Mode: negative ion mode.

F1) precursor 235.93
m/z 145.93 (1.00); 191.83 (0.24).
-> Reads as inorganic or metal-containing ion. A better scan would help confirm this. Observed at 9.1 min. CE 35.

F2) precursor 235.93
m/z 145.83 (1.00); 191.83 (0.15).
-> Reads as inorganic or metal-containing ion. A better scan would help confirm this. The spectrum may be mixed. Observed at 6.5 min. CE 35.

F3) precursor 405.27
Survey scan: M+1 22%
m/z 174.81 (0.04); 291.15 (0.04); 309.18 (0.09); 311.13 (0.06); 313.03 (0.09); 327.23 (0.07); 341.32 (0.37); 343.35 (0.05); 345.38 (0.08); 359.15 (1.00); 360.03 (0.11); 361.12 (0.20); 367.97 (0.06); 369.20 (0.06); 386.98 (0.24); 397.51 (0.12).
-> Tentative composition C21H41O5S-. This spectrum alone may not be enough to confirm it. Observed at 48.9 min. CE 35.

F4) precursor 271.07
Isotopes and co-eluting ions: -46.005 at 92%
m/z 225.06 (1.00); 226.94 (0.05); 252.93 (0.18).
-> Tentative composition C12H12N2NaO4-. This ion alone may not settle the call. Observed at 44.1 min. CE 35.

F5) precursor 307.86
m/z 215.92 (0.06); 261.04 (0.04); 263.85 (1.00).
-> Reads as inorganic or metal-containing ion. A better scan would help confirm this. Observed at 7.7 min. CE 35.

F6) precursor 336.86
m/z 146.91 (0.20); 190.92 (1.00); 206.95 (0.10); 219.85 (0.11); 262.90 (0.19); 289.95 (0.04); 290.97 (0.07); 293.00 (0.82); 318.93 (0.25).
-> Reads as inorganic or metal-containing ion. A better scan would help confirm this. Observed at 7.1 min. CE 35.

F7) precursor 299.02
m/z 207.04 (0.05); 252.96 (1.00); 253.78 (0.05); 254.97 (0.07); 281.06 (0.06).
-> Tentative composition C15H7O7-. This spectrum alone may not be enough to confirm it. Observed at 9.4 min. CE 35.

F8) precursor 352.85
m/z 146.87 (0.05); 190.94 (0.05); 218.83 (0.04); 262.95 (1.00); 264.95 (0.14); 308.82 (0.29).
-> Reads as inorganic or metal-containing ion. A better scan would help confirm this. Observed at 6.6 min. CE 35.

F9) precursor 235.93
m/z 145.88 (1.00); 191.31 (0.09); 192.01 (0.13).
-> Reads as inorganic or metal-containing ion. A better scan would help confirm this. Observed at 7.7 min. CE 35.

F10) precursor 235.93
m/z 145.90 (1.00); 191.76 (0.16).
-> Reads as inorganic or metal-containing ion. A better scan would help confirm this. Observed at 8.4 min. CE 35.

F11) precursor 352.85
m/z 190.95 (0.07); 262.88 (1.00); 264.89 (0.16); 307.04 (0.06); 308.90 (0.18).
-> Reads as inorganic or metal-containing ion. A better scan would help confirm this. Observed at 7.1 min. CE 35.

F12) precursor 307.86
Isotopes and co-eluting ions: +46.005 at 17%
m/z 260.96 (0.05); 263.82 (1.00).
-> Reads as inorganic or metal-containing ion. A better scan would help confirm this. Observed at 7.8 min. CE 35.

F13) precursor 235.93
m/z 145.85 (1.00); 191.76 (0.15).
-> Reads as inorganic or metal-containing ion. A better scan would help confirm this. Observed at 8.5 min. CE 35.

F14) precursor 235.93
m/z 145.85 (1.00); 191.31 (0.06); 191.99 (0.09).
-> Reads as inorganic or metal-containing ion. A better scan would help confirm this. Observed at 7.8 min. CE 35.

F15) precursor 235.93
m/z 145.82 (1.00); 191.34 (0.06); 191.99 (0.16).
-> Reads as inorganic or metal-containing ion. A better scan would help confirm this. Observed at 9.1 min. CE 35.

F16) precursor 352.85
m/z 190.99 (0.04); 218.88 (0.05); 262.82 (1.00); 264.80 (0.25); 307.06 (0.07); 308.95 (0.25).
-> Reads as inorganic or metal-containing ion. A better scan would help confirm this. Observed at 7.8 min. CE 35.

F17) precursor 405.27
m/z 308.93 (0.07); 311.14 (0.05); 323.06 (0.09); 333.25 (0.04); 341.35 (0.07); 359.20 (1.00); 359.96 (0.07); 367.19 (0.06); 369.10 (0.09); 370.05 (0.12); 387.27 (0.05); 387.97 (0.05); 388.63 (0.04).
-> Tentative composition C21H41O5S-. This spectrum alone may not be enough to confirm it. Observed at 51.7 min. CE 35.

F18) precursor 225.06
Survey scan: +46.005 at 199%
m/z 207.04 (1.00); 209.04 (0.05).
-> Tentative composition C11H10N2NaO2-. This ion alone may not settle the call. Observed at 44.1 min. CE 35.

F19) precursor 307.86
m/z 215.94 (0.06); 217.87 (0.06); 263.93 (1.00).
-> Reads as inorganic or metal-containing ion. A better scan would help confirm this. Observed at 7.1 min. CE 35.

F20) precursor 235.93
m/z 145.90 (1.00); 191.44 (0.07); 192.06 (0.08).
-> Reads as inorganic or metal-containing ion. A better scan would help confirm this. Observed at 6.6 min. CE 35.

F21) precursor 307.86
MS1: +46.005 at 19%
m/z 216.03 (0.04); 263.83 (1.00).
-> Reads as inorganic or metal-containing ion. A better scan would help confirm this. Observed at 8.4 min. CE 35.

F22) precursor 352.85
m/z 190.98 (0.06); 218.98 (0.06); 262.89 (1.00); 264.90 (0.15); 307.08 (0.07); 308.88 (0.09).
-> Reads as inorganic or metal-containing ion. A better scan would help confirm this. Observed at 7.2 min. CE 35.

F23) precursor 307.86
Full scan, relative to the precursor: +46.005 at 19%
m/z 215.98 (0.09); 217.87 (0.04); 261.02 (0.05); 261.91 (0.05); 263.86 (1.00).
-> Reads as inorganic or metal-containing ion. A better scan would help confirm this. Observed at 8.3 min. CE 35.

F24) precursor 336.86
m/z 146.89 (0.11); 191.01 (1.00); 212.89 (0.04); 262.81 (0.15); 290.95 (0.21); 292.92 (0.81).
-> Reads as inorganic or metal-containing ion. A better scan would help confirm this. Observed at 7.0 min. CE 35.

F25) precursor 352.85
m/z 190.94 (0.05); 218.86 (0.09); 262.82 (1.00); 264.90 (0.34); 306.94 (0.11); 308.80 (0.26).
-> Reads as inorganic or metal-containing ion. A better scan would help confirm this. Observed at 7.9 min. CE 35.

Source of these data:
Acquired on: LTQ-FT (Thermo Fisher Scientific)
Run details: blank injection
Title: LC-MS analysis of parsley
Accession: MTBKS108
